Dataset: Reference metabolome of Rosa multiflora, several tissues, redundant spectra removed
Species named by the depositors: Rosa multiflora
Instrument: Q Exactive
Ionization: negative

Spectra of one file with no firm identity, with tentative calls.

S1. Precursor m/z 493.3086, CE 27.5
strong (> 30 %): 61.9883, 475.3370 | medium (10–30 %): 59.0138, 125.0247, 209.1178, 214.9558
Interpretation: Small ions: 125.0247 C6H5O3-, 59.0138 C2H3O2-.

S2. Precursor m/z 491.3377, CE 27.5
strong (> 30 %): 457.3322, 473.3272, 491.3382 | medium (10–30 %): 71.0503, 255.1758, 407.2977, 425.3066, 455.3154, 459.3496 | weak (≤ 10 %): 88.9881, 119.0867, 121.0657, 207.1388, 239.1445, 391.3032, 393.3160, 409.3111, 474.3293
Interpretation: Ion C29H47O6-, likely [M-H]- of C29H48O6; structure open. (p = 0.98).
Fragment ions: 491.3382 C29H47O6- (precursor); 473.3272 C29H45O5-; 425.3066 C28H41O3-; 409.3111 C28H41O2-; 407.2977 C28H39O2-; 393.3160 C28H41O-; 255.1758 C18H23O-; 239.1445 C17H19O-; 207.1388 C13H19O2-; 121.0657 C8H9O-; 119.0867 C9H11-; 88.9881 C2HO4-; 71.0503 C4H7O-

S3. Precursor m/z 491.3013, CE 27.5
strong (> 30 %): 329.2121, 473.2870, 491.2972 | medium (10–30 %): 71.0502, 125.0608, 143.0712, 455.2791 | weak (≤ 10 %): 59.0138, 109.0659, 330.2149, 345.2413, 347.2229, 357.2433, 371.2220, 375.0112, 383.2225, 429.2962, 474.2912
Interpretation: Small ions: 143.0712 C7H11O3-, 125.0608 C7H9O2-, 109.0659 C7H9O-, 71.0502 C4H7O-, 59.0138 C2H3O2-.

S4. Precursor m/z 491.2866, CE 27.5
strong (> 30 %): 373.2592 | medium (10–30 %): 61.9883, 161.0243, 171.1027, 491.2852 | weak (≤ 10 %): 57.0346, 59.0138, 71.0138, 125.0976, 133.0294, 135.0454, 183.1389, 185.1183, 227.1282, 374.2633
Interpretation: Tentative composition C24H43O10-. (p = 0.65).
Fragment ions: 491.2852 C24H43O10- (precursor); 373.2592 C20H37O6-; 185.1183 C10H17O3-; 183.1389 C11H19O2-; 171.1027 C9H15O3-; 161.0243 C9H5O3-; 133.0294 C8H5O2-; 71.0138 C3H3O2-; 59.0138 C2H3O2-

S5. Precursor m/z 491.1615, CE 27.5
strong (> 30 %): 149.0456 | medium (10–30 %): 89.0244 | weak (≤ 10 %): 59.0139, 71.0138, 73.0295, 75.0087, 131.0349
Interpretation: Small ions: 89.0244 C3H5O3-, 75.0087 C2H3O3-. Formula candidates: C30H23N2O5- (96% of fragment height).

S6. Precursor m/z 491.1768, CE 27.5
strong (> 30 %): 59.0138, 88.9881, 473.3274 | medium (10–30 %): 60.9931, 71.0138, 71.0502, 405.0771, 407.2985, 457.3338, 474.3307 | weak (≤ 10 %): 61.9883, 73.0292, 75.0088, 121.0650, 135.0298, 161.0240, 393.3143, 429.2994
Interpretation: Tentative composition C21H31O13-. (p = 0.79).
Fragment ions: 161.0240 C9H5O3-; 135.0298 C4H7O5-; 88.9881 C2HO4-; 75.0088 C2H3O3-; 73.0292 C3H5O2-; 71.0502 C4H7O-; 71.0138 C3H3O2-; 60.9931 CHO3-; 59.0138 C2H3O2-

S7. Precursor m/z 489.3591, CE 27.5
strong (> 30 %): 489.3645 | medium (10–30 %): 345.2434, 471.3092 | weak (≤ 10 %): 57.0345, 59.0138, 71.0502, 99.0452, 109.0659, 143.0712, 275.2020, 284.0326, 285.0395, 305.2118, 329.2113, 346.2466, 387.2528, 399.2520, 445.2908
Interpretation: Small ions: 143.0712 C7H11O3-, 109.0659 C7H9O-, 99.0452 C5H7O2-, 71.0502 C4H7O-, 59.0138 C2H3O2-, 57.0345 C3H5O-.

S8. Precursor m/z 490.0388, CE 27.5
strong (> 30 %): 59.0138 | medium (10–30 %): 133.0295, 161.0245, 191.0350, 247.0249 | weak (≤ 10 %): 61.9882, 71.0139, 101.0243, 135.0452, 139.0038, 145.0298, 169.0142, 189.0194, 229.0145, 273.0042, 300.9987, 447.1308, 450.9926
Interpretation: Small ions: 101.0243 C4H5O3-, 71.0139 C3H3O2-, 59.0138 C2H3O2-. Formula candidates: C17H17NO14P- (91% of fragment height).

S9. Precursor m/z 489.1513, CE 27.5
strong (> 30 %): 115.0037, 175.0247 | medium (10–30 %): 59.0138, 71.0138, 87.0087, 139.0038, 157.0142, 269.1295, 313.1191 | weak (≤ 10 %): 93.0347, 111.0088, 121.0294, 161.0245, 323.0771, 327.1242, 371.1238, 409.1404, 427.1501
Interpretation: Losses from the precursor: C6H8O6 to 313.1191. Formula candidates: C23H25N2O10- (100% of fragment height). Top candidate: [M-H]- of C23H26N2O10. If C23H25N2O10-: fragment formulas: 409.1404 C22H21N2O6-, 327.1242 C19H19O5-, 323.0771 C15H15O8-, 313.1191 C17H17N2O4-, 269.1295 C16H17N2O2-, 175.0247 C6H7O6-, 161.0245 C9H5O3-, 157.0142 C6H5O5-, 121.0294 C7H5O2-, 115.0037 C4H3O4-, 111.0088 C5H3O3-, 93.0347 C6H5O-, 87.0087 C3H3O3-, 71.0138 C3H3O2-, 59.0138 C2H3O2-.

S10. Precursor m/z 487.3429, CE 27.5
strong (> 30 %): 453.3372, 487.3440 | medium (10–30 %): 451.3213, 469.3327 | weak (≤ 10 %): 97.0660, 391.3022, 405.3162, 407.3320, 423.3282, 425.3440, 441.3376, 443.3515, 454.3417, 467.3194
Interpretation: Composition C30H47O5-; not identified further.

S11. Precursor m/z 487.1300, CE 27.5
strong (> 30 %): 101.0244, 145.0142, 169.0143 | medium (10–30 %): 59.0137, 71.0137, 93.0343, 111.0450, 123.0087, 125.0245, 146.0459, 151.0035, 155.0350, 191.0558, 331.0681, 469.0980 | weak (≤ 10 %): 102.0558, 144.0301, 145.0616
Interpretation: Tentative composition C17H27O16-. Likely class: Organooxygen compounds. (p = 0.82).
Candidates for C17H28O16 [M-H]-, with the chance of each: O=C(O)C1OC(O)C(OC2OC(CO)C(O)C(O)C2O)C(OC2OCC(O)C(O)C2O)C1O, p=0.14; O=C(O)C1OC(O)C(OC2OC(CO)C(O)C(O)C2O)C(O)C1OC1OCC(O)C(O)C1O, p=0.05; O=C(O)C1OC(O)C(O)C(OC2OCC(O)C(O)C2O)C1OC1OC(CO)C(O)C(O)C1O, p=0.04; O=C(O)C1OC(O)C(OC2OCC(O)C(O)C2O)C(O)C1OC1OC(CO)C(O)C(O)C1O, p=0.04; O=C(O)C1OC(O)C(O)C(OC2OC(CO)C(O)C(O)C2O)C1OC1OCC(O)C(O)C1O, p=0.03; not listed, p=0.70
Fragment ions: 191.0558 C7H11O6-; 169.0143 C7H5O5-; 155.0350 C7H7O4-; 145.0142 C5H5O5-; 125.0245 C6H5O3-; 111.0450 C6H7O2-; 101.0244 C4H5O3-; 93.0343 C6H5O-; 71.0137 C3H3O2-; 59.0137 C2H3O2-

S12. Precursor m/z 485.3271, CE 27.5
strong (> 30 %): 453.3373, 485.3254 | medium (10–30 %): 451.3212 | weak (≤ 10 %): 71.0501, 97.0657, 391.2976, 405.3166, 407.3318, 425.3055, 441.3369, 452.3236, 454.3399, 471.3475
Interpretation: Composition C30H45O5-; not identified further.

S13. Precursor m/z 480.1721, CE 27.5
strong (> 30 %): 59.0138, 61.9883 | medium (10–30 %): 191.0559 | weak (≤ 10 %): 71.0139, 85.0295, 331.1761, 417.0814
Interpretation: Small ions: 71.0139 C3H3O2-, 59.0138 C2H3O2-.

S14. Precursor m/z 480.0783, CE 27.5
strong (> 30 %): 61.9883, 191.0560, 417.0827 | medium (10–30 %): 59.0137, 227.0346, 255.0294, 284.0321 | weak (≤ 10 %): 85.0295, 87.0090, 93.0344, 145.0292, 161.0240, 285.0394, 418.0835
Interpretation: Small ions: 85.0295 C4H5O2-, 59.0137 C2H3O2-.

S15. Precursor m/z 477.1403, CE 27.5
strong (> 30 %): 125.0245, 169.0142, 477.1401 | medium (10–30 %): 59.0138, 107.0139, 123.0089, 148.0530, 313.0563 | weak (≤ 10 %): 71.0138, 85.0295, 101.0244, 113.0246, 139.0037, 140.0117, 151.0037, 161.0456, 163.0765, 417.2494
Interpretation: Tentatively C=CCc1ccc(OC2OC(COC(=O)c3cc(O)c(O)c(O)c3)C(O)C(O)C2O)c(OC)c1 or a related isomer (C23H26O11, [M-H]-). (p = 0.51).
Candidates for C23H26O11 [M-H]-, with the chance of each: C=CCc1ccc(OC2OC(COC(=O)c3cc(O)c(O)c(O)c3)C(O)C(O)C2O)c(OC)c1, p=0.40; not listed, p=0.60
Fragment ions: 477.1401 C23H25O11- (precursor); 313.0563 C13H13O9-; 169.0142 C7H5O5-; 163.0765 C10H11O2-; 161.0456 C6H9O5-; 148.0530 C9H8O2-•; 125.0245 C6H5O3-; 113.0246 C5H5O3-; 101.0244 C4H5O3-; 85.0295 C4H5O2-; 71.0138 C3H3O2-; 59.0138 C2H3O2-

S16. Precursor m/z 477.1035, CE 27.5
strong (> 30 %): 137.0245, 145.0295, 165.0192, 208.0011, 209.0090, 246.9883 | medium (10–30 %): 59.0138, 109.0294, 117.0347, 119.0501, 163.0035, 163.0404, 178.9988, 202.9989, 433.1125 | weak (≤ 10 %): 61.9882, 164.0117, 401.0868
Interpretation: Ion C22H21O12-, likely [M-H]- of C22H22O12; structure open. (p = 0.78).
Fragment ions: 209.0090 C9H5O6-; 165.0192 C8H5O4-; 163.0404 C9H7O3-; 145.0295 C9H5O2-; 137.0245 C7H5O3-; 119.0501 C8H7O-; 117.0347 C8H5O-; 109.0294 C6H5O2-; 59.0138 C2H3O2-

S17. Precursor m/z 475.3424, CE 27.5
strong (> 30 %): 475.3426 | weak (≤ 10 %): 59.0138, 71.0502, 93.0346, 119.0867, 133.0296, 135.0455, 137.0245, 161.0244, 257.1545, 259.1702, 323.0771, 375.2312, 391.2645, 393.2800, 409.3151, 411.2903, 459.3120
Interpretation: Tentative composition C29H47O5-. (p = 0.85).
Fragment ions: 475.3426 C29H47O5- (precursor); 459.3120 C28H43O5-; 411.2903 C27H39O3-; 393.2800 C27H37O2-; 391.2645 C27H35O2-; 259.1702 C17H23O2-; 257.1545 C17H21O2-; 161.0244 C9H5O3-; 137.0245 C7H5O3-; 135.0455 C8H7O2-; 133.0296 C8H5O2-; 119.0867 C9H11-; 93.0346 C6H5O-; 71.0502 C4H7O-; 59.0138 C2H3O2-

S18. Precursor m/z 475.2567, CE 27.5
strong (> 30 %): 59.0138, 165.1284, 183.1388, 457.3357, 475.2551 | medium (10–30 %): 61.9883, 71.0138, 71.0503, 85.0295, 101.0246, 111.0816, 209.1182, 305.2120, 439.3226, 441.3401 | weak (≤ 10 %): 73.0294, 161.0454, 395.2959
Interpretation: Small ions: 165.1284 C11H17O-, 111.0816 C7H11O-, 101.0246 C4H5O3-, 85.0295 C4H5O2-, 73.0294 C3H5O2-, 71.0503 C4H7O-, 71.0138 C3H3O2-, 59.0138 C2H3O2-.

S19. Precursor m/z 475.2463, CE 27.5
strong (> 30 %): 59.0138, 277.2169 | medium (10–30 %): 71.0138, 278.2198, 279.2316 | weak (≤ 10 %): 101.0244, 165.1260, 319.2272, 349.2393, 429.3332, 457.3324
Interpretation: Tentative composition C24H40ClO7-. (p = 0.66).
Fragment ions: 349.2393 C21H33O4-; 277.2169 C18H29O2-; 101.0244 C4H5O3-; 71.0138 C3H3O2-; 59.0138 C2H3O2-

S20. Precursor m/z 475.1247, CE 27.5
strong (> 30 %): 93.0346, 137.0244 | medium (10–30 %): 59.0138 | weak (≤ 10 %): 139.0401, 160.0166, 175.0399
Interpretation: Tentatively COc1cc(C=CC(=O)OCC2OC(Oc3ccccc3C(=O)O)C(O)C(O)C2O)ccc1O or a related isomer (C23H24O11, [M-H]-). (p = 0.50).
Candidates for C23H24O11 [M-H]-, with the chance of each: COc1cc(C=CC(=O)OCC2OC(Oc3ccccc3C(=O)O)C(O)C(O)C2O)ccc1O, p=0.27; not listed, p=0.73
Fragment ions: 175.0399 C10H7O3-; 139.0401 C7H7O3-; 137.0244 C7H5O3-; 93.0346 C6H5O-; 59.0138 C2H3O2-

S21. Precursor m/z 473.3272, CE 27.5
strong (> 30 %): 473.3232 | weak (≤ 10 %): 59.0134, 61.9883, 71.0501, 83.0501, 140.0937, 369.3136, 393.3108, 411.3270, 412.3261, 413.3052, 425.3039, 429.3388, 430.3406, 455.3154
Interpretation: Losses from the precursor: CO2 to 429.3388. Small ions: 83.0501 C5H7O-, 71.0501 C4H7O-, 59.0134 C2H3O2-.

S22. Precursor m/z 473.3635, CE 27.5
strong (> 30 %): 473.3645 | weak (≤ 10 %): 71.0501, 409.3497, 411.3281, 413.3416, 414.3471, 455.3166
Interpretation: Composition C30H49O4-; not identified further.

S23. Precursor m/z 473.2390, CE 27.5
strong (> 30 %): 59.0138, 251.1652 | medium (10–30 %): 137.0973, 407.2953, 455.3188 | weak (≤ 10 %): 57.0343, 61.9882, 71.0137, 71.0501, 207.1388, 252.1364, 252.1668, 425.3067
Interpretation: Tentative composition C23H37O10-. (p = 0.83).
Fragment ions: 251.1652 C15H23O3-; 207.1388 C13H19O2-; 137.0973 C9H13O-; 71.0501 C4H7O-; 71.0137 C3H3O2-; 59.0138 C2H3O2-; 57.0343 C3H5O-

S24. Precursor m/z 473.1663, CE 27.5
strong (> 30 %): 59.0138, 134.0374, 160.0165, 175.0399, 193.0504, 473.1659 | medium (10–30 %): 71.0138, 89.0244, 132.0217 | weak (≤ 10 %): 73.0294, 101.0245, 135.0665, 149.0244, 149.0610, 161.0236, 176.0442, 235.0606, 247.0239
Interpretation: Tentatively 6-Feruloylglucose 2,3,4-trihydroxy-3-methylbutylglycoside, COc1cc(C=CC(=O)OCC2OC(OCC(O)C(C)(O)CO)C(O)C(O)C2O)ccc1O or a related isomer (C21H30O12, [M-H]-). (p = 0.52).
Candidates for C21H30O12 [M-H]-, with the chance of each: 6-Feruloylglucose 2,3,4-trihydroxy-3-methylbutylglycoside, COc1cc(C=CC(=O)OCC2OC(OCC(O)C(C)(O)CO)C(O)C(O)C2O)ccc1O, p=0.07; COc1cc(C=CC(=O)OCC2OC(OCC(C)(O)C(O)CO)C(O)C(O)C2O)ccc1O (in silico), p=0.03; not listed, p=0.90
Fragment ions: 473.1659 C21H29O12- (precursor); 235.0606 C12H11O5-; 193.0504 C10H9O4-; 175.0399 C10H7O3-; 149.0610 C9H9O2-; 149.0244 C8H5O3-; 135.0665 C5H11O4-; 134.0374 C8H6O2-•; 101.0245 C4H5O3-; 89.0244 C3H5O3-; 73.0294 C3H5O2-; 71.0138 C3H3O2-; 59.0138 C2H3O2-

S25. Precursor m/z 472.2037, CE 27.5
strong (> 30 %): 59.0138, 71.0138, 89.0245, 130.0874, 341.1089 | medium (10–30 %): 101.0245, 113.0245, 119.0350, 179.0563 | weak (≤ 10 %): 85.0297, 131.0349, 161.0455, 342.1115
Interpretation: Small ions: 130.0874 C6H12NO2-, 119.0350 C4H7O4-, 113.0245 C5H5O3-, 101.0245 C4H5O3-, 89.0245 C3H5O3-, 71.0138 C3H3O2-, 59.0138 C2H3O2-.
